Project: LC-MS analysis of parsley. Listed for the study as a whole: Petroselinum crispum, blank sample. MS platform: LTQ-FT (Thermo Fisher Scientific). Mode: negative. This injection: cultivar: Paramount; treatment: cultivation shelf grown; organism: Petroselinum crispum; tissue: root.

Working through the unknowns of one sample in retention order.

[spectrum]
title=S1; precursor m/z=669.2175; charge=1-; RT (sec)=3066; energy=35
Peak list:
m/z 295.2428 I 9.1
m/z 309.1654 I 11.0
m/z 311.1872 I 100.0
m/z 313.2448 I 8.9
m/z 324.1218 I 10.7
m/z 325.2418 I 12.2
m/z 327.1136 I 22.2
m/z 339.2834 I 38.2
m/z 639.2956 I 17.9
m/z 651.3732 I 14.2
Ion C34H37O14-, likely [M-H]- of C34H38O14; structure open. This scan alone may not settle the call.

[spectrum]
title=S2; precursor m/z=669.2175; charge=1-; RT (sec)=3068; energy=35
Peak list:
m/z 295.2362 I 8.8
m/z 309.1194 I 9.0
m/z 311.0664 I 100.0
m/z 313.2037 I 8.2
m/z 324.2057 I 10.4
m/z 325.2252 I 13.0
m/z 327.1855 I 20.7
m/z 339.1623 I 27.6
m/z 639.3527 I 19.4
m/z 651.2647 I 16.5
Ion formula C34H37O14-; adduct and structure open. This scan alone may not settle the call. Some main peaks are unassigned, so the spectrum may be mixed.

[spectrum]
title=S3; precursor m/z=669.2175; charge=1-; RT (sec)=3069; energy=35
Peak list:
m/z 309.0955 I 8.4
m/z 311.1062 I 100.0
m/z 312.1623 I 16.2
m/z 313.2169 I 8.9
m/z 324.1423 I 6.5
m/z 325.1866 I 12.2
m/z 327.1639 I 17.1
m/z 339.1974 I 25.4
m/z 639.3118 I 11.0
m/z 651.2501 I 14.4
Ion formula C34H37O14-; adduct and structure open. This scan alone may not settle the call.

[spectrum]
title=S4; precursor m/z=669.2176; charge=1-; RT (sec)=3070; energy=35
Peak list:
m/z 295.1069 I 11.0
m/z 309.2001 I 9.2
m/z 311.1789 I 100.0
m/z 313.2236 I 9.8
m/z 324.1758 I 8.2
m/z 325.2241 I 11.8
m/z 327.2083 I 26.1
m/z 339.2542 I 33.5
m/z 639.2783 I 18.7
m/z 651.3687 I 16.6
Ion formula C34H37O14-; adduct and structure open. This scan alone may not settle the call.

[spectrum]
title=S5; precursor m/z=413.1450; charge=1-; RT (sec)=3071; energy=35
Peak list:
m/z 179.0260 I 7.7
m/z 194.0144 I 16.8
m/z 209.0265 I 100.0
Ion formula C19H25O10-; adduct and structure open. This scan alone may not settle the call.

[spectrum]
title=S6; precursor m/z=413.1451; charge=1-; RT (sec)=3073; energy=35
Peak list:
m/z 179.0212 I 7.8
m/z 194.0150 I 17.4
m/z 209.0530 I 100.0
Ion formula C19H25O10-; adduct and structure open. This scan alone may not settle the call.

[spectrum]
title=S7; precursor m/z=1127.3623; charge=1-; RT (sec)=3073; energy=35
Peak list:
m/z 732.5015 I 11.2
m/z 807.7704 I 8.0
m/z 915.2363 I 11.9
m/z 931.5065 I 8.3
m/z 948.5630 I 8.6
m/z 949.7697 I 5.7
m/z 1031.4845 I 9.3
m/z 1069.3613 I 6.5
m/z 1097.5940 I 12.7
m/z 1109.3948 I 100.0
Tentative composition C54H63O26-. This scan alone may not settle the call. Some main peaks are unassigned, so the spectrum may be mixed.

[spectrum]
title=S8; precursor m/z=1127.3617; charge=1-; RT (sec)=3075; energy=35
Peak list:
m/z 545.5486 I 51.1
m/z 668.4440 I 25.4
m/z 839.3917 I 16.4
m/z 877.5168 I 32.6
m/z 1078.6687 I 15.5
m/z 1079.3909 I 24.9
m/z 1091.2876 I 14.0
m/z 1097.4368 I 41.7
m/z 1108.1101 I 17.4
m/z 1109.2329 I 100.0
Tentative composition C54H63O26-. This scan alone may not settle the call. Some main peaks are unassigned, so the spectrum may be mixed.

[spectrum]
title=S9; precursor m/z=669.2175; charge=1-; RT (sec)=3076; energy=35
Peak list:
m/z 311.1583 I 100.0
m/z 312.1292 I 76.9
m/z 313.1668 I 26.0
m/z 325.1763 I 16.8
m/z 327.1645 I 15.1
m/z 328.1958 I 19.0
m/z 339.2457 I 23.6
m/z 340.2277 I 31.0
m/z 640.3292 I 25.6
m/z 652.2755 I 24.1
Ion formula C34H37O14-; adduct and structure open. This scan alone may not settle the call. Some main peaks are unassigned, so the spectrum may be mixed.

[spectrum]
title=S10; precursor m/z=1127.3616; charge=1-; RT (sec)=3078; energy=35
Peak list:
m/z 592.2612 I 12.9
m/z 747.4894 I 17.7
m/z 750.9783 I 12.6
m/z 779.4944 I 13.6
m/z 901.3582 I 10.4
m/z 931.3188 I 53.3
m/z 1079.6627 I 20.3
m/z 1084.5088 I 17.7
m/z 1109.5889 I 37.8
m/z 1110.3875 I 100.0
Tentative composition C54H63O26-. This scan alone may not settle the call. Some main peaks are unassigned, so the spectrum may be mixed.

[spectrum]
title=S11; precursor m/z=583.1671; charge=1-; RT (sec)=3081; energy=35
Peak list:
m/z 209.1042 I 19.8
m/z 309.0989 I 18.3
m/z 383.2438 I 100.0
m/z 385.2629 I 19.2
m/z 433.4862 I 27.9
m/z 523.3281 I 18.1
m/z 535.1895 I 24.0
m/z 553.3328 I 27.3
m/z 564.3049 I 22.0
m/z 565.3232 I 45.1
Tentative composition C26H31O15-. Some main peaks are unassigned, so the spectrum may be mixed.

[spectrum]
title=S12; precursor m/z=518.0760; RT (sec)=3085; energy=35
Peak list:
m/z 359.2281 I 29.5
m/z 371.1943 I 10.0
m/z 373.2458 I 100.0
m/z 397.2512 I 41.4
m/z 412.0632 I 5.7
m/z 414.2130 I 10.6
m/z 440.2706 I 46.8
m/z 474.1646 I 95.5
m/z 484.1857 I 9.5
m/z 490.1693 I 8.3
Tentative composition C24H19ClF2N3O4S-. Some main peaks are unassigned, so the spectrum may be mixed. The spectrum may be mixed.

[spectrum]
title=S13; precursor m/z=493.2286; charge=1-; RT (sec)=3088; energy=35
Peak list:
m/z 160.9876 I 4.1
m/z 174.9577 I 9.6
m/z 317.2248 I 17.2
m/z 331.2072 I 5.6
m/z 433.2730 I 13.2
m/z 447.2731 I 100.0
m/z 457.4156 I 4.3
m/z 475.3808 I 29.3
Tentative composition C22H37O12-. This scan alone may not settle the call. Some main peaks are unassigned, so the spectrum may be mixed.

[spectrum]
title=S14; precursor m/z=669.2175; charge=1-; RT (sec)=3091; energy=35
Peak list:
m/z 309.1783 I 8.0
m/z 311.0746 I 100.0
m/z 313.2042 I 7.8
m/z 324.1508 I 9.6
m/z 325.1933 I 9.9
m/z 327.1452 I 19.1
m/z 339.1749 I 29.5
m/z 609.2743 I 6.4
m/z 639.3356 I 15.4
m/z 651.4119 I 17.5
Ion formula C34H37O14-; adduct and structure open. This scan alone may not settle the call.

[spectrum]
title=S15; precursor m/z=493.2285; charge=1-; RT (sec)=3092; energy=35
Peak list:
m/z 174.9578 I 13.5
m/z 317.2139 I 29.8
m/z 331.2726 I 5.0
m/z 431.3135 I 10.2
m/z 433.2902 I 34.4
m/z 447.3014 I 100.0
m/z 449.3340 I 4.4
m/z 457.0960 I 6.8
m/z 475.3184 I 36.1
Tentative composition C22H37O12-. This scan alone may not settle the call. Some main peaks are unassigned, so the spectrum may be mixed.

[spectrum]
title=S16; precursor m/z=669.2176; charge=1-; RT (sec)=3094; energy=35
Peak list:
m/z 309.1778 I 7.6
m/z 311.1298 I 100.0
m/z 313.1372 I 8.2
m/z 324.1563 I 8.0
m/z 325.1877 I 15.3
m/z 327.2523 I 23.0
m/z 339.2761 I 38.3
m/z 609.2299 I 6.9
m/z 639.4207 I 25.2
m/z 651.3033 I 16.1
Ion formula C34H37O14-; adduct and structure open. This scan alone may not settle the call.

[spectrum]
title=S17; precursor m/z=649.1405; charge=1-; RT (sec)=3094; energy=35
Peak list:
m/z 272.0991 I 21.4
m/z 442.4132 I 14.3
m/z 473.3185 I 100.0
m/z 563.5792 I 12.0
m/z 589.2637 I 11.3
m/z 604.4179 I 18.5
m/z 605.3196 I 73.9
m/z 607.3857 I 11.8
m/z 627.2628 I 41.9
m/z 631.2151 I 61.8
Tentative composition C29H29O17-. Some main peaks are unassigned, so the spectrum may be mixed.

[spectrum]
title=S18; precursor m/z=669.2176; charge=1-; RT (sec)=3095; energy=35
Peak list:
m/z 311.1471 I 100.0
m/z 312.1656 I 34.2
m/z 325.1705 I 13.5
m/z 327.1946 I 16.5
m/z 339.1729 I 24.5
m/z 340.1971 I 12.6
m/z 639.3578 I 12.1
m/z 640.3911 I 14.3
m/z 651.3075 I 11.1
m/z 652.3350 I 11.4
Ion formula C34H37O14-; adduct and structure open. This scan alone may not settle the call.

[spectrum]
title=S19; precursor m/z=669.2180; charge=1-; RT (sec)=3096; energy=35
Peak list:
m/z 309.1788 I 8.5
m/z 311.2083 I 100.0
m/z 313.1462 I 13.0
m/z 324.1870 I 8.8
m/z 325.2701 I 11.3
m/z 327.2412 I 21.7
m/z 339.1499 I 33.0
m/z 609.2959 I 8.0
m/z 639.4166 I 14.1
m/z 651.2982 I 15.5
Ion formula C34H37O14-; adduct and structure open. This scan alone may not settle the call.

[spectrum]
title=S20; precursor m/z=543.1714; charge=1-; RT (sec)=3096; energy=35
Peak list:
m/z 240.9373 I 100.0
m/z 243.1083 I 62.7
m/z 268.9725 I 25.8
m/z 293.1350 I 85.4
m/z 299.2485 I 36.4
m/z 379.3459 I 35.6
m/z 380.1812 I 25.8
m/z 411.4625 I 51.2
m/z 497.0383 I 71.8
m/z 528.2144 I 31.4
Tentative composition C24H31O14-. This scan alone may not settle the call. Some main peaks are unassigned, so the spectrum may be mixed.

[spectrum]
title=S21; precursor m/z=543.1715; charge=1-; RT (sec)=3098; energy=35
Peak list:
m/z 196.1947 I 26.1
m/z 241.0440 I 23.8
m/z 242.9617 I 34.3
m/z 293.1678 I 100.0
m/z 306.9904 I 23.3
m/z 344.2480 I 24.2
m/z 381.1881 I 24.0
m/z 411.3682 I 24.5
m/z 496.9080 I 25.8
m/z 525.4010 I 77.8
Tentative composition C24H31O14-. This scan alone may not settle the call. Some main peaks are unassigned, so the spectrum may be mixed.

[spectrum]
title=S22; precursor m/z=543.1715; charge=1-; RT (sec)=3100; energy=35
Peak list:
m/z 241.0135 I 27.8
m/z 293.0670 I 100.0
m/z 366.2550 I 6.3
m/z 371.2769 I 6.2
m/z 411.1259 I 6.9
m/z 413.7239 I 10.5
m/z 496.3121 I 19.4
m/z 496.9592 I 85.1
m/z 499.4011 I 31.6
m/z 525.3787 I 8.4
Tentative composition C24H31O14-. Some main peaks are unassigned, so the spectrum may be mixed.

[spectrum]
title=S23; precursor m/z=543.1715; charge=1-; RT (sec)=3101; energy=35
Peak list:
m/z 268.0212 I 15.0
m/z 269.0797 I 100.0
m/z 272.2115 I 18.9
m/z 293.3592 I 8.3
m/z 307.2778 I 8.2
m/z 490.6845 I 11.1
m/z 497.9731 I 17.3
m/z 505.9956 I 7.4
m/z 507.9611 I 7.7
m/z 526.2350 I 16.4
Tentative composition C24H31O14-. This scan alone may not settle the call.

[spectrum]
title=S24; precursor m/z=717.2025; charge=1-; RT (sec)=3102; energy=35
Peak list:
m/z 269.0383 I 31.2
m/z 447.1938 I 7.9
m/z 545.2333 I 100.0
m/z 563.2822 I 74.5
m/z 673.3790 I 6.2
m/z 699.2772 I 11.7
Tentative formulas, best first: C38H39O10P2- (80% of fragment height). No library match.

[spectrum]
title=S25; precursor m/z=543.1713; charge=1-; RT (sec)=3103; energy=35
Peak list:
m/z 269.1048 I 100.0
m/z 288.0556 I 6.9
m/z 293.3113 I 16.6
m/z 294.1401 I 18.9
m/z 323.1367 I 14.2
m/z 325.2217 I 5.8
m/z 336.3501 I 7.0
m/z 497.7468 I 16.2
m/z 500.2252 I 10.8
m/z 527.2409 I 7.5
Tentative composition C24H31O14-. This scan alone may not settle the call.

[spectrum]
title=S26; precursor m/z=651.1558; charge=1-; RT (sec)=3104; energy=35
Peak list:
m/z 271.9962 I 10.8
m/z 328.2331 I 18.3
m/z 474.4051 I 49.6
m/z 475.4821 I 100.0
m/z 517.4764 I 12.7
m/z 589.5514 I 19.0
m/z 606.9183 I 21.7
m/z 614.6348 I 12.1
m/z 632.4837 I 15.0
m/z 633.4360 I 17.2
Tentative composition C29H31O17-. This ion alone may not settle the call. Some main peaks are unassigned, so the spectrum may be mixed.

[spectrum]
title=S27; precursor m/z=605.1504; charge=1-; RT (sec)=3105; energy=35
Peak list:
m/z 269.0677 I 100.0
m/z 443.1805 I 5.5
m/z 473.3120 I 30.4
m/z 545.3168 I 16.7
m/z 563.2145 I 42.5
Tentative composition C28H29O15-.

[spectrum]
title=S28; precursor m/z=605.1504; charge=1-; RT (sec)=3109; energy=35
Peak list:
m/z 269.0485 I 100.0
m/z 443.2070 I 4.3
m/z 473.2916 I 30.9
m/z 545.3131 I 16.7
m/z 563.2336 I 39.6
Tentative composition C28H29O15-. Some main peaks are unassigned, so the spectrum may be mixed.

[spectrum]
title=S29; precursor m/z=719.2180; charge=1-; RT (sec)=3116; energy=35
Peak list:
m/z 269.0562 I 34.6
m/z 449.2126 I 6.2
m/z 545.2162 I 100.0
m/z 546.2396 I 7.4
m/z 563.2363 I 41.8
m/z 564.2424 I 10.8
Tentative composition C34H39O17-. This scan alone may not settle the call.

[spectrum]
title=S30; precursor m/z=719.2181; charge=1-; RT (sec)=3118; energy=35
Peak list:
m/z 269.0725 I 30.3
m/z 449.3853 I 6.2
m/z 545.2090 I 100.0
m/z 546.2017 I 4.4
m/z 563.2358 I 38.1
Tentative composition C34H39O17-. This scan alone may not settle the call.

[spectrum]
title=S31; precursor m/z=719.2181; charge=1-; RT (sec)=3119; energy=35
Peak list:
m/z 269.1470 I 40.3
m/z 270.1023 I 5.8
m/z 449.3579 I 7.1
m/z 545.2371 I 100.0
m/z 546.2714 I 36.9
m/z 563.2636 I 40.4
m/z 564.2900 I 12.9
Tentative composition C34H39O17-. This scan alone may not settle the call.

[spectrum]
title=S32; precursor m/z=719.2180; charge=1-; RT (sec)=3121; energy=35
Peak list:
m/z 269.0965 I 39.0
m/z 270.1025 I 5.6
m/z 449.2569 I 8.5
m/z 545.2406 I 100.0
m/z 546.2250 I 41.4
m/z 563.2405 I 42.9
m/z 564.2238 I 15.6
Tentative composition C34H39O17-. This scan alone may not settle the call.

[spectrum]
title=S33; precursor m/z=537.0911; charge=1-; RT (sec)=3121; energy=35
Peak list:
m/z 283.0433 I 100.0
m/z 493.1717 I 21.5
Tentative formulas, best first: C20H25O15S- (51% of fragment height). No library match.

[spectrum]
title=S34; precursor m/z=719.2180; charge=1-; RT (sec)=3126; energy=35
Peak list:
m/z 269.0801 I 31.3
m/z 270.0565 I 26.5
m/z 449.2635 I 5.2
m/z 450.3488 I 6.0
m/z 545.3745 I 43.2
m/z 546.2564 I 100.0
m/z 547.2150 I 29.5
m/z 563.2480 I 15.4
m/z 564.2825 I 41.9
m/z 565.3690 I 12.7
Tentative composition C34H39O17-. This scan alone may not settle the call. Some main peaks are unassigned, so the spectrum may be mixed.
